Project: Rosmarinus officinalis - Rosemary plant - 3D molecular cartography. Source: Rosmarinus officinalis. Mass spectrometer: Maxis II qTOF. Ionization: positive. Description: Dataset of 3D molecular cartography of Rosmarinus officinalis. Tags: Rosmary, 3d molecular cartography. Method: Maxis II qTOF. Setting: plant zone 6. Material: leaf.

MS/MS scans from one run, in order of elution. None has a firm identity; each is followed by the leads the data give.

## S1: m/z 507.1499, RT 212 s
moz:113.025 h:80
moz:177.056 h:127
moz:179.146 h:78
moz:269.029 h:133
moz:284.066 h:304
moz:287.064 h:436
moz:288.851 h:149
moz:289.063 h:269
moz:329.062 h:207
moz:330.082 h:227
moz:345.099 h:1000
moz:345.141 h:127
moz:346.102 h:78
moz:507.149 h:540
Composition C24H27O12+; not identified further. A better scan would help confirm this.

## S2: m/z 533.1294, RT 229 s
moz:230.089 h:117
moz:285.078 h:1000
moz:355.023 h:51
moz:403.034 h:128
moz:489.156 h:187 annotation:C24H19F2N8O2+
Ion formula probably C25H19F2N8O2S+.

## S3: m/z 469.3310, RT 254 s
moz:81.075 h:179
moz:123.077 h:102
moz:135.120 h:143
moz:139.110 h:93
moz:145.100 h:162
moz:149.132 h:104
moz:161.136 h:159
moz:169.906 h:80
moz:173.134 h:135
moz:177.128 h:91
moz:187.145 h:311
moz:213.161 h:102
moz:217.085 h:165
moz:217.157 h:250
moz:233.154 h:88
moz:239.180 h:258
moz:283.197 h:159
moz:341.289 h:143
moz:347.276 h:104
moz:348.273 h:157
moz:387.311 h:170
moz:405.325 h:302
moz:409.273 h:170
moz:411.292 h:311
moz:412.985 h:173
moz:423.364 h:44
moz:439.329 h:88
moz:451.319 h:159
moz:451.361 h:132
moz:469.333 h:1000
Ion formula probably C30H45O4+.

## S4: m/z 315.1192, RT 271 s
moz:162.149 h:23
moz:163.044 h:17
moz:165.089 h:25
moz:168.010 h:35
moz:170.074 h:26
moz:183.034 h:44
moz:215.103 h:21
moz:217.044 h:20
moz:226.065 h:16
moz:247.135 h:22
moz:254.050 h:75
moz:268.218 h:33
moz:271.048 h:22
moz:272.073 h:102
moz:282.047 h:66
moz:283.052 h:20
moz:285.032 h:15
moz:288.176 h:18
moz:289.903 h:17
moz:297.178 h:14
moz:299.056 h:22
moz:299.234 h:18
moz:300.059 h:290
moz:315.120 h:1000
Composition C16H20NaO5+; not identified further. Another ion of the same compound would help confirm this.

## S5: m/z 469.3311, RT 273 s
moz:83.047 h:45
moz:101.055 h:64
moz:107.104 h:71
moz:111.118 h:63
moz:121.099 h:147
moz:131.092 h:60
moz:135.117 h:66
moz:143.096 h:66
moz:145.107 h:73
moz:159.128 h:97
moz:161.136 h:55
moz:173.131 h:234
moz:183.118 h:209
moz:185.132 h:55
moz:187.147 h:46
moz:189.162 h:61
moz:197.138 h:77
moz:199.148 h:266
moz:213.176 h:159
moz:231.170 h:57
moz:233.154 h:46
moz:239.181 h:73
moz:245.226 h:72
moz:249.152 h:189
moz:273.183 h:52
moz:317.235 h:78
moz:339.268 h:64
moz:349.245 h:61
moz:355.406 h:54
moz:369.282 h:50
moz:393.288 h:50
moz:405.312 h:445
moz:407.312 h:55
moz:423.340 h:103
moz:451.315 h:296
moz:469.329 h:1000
Composition C30H45O4+; not identified further.

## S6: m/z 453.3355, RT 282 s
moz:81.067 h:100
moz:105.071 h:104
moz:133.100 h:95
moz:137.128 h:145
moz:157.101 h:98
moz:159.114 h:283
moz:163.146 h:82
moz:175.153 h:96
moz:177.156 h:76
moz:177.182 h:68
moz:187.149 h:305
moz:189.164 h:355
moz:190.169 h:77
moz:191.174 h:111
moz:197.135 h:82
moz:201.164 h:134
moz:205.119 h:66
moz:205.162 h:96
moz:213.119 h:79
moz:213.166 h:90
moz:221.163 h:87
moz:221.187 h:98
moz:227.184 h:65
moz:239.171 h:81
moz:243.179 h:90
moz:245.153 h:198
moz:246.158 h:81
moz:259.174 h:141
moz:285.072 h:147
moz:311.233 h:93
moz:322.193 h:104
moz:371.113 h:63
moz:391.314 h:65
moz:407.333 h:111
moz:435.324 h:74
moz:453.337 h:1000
Composition C30H45O3+; not identified further.

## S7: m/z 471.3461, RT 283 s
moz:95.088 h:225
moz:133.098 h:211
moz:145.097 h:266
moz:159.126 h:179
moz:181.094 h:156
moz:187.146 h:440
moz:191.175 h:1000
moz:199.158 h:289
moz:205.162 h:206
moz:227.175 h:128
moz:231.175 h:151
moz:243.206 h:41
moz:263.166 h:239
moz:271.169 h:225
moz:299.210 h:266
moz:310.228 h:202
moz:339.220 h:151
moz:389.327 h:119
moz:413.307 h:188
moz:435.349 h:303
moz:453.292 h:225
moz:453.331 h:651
Composition C30H47O4+; not identified further. Some main peaks are unassigned, so the spectrum may be mixed.

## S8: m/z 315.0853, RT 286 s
moz:243.065 h:28 annotation:C14H11O4+
moz:257.041 h:15
moz:271.056 h:14
moz:272.068 h:242 annotation:C15H12O5+•
moz:300.062 h:339 annotation:C16H12O6+•
moz:315.086 h:1000 annotation:C17H15O6+ precursor
Tentatively Pilloin, COc1cc(O)c2c(=O)cc(-c3ccc(OC)c(O)c3)oc2c1 (C17H14O6, [M+H]+).
Possible structures for C17H14O6 [M+H]+ (probability): Pilloin, COc1cc(O)c2c(=O)cc(-c3ccc(OC)c(O)c3)oc2c1, p=70%; Velutin, COc1cc(O)c2c(=O)cc(-c3ccc(O)c(OC)c3)oc2c1, p=8%; not listed, p=22%

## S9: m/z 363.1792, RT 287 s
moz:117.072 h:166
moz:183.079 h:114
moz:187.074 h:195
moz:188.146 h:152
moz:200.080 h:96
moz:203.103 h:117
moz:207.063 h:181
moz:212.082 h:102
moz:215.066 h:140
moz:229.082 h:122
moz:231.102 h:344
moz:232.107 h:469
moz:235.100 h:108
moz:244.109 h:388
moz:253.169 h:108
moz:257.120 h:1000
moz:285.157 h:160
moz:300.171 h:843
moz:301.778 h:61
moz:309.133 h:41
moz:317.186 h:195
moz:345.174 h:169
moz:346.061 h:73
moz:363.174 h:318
Composition C20H27O6+; not identified further. A better scan would help confirm this.

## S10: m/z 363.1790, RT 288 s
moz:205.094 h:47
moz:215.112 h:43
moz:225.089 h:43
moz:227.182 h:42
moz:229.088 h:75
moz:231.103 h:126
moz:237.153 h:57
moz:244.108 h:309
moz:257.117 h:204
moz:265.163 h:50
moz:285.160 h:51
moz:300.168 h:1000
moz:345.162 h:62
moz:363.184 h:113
Ion formula probably C20H27O6+. A better scan would help confirm this. Some main peaks are unassigned, so the spectrum may be mixed.

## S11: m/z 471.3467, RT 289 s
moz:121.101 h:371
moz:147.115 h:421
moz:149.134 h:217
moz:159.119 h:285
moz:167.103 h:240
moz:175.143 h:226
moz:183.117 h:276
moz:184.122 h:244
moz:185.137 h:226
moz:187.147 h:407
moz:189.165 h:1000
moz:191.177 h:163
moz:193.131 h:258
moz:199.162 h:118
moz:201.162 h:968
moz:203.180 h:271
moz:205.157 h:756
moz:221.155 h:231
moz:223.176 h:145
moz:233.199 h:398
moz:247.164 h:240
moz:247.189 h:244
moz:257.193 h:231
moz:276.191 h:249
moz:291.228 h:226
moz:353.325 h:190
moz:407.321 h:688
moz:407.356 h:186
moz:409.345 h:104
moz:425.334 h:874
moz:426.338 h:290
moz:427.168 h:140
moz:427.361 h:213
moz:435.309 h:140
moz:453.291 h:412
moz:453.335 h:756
Composition C30H47O4+; not identified further.

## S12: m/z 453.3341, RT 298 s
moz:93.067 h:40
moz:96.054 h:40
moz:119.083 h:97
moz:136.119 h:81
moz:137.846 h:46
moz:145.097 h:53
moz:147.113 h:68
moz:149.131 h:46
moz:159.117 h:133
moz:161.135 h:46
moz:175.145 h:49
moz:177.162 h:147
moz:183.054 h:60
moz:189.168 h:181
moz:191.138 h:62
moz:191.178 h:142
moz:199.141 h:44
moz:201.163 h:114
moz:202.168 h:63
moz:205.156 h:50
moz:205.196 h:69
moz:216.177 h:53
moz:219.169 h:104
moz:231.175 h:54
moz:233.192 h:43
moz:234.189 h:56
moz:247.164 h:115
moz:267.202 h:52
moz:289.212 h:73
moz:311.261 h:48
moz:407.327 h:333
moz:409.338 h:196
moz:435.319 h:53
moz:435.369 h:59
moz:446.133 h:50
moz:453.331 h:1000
Precursor loses CH2O2 to 407.327. By mass alone: 159.117 C12H15+.

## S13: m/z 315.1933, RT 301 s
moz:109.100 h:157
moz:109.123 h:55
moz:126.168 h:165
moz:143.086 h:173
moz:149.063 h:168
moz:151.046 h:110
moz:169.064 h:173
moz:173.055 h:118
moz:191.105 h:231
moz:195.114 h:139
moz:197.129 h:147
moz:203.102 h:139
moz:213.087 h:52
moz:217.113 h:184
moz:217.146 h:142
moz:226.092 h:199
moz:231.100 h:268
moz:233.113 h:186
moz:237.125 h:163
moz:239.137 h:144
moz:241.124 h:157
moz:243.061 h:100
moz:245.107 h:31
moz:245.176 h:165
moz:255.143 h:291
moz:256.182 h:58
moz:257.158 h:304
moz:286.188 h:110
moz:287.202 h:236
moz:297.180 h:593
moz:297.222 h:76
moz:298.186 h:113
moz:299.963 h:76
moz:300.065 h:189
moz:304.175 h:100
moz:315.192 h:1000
By mass alone: 109.100 C8H13+.

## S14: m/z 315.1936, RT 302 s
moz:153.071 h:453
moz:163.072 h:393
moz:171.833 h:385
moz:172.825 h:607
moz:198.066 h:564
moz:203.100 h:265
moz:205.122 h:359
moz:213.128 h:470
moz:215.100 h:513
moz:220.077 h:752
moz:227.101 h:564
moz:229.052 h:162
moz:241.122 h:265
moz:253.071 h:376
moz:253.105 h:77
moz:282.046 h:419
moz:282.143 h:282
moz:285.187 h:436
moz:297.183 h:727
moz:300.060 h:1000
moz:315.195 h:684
Ion formula probably C20H27O3+. A better scan would help confirm this.

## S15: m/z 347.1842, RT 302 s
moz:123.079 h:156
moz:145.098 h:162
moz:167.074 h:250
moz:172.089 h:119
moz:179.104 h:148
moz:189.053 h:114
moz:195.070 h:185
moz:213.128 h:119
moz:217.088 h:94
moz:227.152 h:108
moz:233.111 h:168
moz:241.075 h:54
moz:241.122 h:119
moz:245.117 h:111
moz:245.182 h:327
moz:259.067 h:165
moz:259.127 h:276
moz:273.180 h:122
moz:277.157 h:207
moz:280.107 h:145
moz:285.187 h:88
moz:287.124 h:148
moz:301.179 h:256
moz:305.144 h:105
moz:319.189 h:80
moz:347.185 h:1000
Ion C20H27O5+, likely [M+H]+ of C20H26O5; structure open.

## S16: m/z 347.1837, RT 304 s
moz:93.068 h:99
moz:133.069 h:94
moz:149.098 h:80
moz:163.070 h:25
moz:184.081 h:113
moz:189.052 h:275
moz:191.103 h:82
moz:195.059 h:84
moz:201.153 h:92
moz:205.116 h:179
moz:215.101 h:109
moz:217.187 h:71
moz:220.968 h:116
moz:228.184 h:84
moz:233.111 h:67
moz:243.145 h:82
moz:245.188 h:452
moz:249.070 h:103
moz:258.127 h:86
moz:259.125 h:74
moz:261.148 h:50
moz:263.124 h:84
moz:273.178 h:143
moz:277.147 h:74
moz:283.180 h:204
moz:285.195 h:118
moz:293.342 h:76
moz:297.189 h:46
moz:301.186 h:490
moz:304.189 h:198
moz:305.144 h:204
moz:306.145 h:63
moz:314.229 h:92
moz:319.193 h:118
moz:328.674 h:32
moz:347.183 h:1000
Ion formula probably C20H27O5+. A better scan would help confirm this. Some main peaks are unassigned, so the spectrum may be mixed.
